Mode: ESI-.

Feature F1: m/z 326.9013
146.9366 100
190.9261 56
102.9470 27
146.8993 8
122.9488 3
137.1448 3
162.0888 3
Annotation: Reads as inorganic or metal-containing ion. Retention time: 13.3 min. Collision energy 25.

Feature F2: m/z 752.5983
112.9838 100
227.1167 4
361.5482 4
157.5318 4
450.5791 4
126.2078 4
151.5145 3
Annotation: Best ion formula, uncertain: C42H83NNaO8-. This ion alone may not settle the call. Some main peaks are unassigned, so the spectrum may be mixed. Retention time: 13.3 min. Collision energy 25.

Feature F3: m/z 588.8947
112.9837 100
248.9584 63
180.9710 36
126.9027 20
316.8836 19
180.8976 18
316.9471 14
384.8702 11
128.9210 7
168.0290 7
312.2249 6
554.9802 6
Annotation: Reads as inorganic or metal-containing ion. Retention time: 13.3 min. Collision energy 25.

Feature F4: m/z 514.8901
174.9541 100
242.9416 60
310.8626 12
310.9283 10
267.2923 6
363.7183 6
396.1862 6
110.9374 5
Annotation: Reads as inorganic or metal-containing ion. Retention time: 13.3 min. Collision energy 25.

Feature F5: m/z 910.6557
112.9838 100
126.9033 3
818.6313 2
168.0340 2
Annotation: Best ion formula, uncertain: C49H93NNaO12-. This ion alone may not settle the call. Retention time: 13.4 min. Collision energy 25.
Fragment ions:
- 112.9838 C2H2NaO4-

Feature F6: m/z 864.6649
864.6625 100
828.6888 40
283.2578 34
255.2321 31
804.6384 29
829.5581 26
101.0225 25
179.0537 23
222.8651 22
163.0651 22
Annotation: Best ion formula, uncertain: C48H95ClNO9-. This ion alone may not settle the call. Retention time: 13.4 min. Collision energy 25.

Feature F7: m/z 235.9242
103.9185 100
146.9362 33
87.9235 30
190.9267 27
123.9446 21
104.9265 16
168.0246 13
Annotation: Reads as inorganic or metal-containing ion. Retention time: 13.5 min. Collision energy 25.

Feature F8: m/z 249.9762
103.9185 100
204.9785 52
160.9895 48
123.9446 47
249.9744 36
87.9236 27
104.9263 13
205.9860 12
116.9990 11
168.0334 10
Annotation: Reads as inorganic or metal-containing ion. Retention time: 13.5 min. Collision energy 25.

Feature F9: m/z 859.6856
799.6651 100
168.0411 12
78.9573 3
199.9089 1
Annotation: C48H96N2O8P-; most likely C47H95N2O6P as [M+HCOO]-. No structure assigned. Retention time: 13.5 min. Collision energy 25.
Fragment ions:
- 168.0411 C4H11NO4P-
- 799.6651 C46H92N2O6P- (loss of C2H4O2)

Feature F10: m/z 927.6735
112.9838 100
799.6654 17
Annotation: Best ion formula, uncertain: C49H97N2NaO10P-. This ion alone may not settle the call. Retention time: 13.5 min. Collision energy 25.
Fragment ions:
- 112.9838 C2H2NaO4-
- 799.6654 C46H92N2O6P-

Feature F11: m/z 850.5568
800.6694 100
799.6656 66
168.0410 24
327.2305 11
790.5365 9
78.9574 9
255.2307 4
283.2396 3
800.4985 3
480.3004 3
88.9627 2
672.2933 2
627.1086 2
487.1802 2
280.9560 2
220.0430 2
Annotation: Composition C47H81NO10P-; not identified further. A better scan would help confirm this. Some main peaks are unassigned, so the spectrum may be mixed. Retention time: 13.6 min. Collision energy 25.

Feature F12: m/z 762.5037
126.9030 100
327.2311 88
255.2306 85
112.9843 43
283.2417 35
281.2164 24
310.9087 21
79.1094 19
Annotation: Composition C43H73NO8P-; not identified further. Likely class: Glycerophospholipids. A better scan would help confirm this. Retention time: 13.6 min. Collision energy 25.
Fragment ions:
- 255.2306 C16H31O2-
- 283.2417 C21H31-
- 327.2311 C22H31O2-

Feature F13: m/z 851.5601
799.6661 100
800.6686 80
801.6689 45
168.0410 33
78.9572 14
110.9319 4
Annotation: Best ion formula, uncertain: C47H81NO10P-. The selected precursor is its M+1 isotope peak. Retention time: 13.6 min. Collision energy 25.

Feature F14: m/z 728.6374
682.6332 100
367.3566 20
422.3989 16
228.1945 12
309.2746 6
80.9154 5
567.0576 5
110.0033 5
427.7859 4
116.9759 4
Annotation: Best ion formula, uncertain: C43H86NO7-. Retention time: 13.6 min. Collision energy 25.

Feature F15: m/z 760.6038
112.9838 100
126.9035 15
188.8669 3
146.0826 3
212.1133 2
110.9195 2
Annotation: Probably Cer 42:2;O2, C42H81NO3, as [M+CF3COO]-. This ion alone may not settle the call. Retention time: 13.7 min. Collision energy 25.
Fragment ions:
- 112.9838 C2F3O2-

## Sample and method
MS platform: Thermo Q Exactive Plus Orbitrap
Preparation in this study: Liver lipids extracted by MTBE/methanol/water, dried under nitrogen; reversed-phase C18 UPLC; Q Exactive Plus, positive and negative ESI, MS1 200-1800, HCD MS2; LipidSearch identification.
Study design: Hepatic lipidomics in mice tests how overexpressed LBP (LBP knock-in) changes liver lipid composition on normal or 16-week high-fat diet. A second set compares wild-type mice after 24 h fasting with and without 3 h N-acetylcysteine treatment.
Run type: pooled QC
Method: negative mode, reversed phase C18
Sample: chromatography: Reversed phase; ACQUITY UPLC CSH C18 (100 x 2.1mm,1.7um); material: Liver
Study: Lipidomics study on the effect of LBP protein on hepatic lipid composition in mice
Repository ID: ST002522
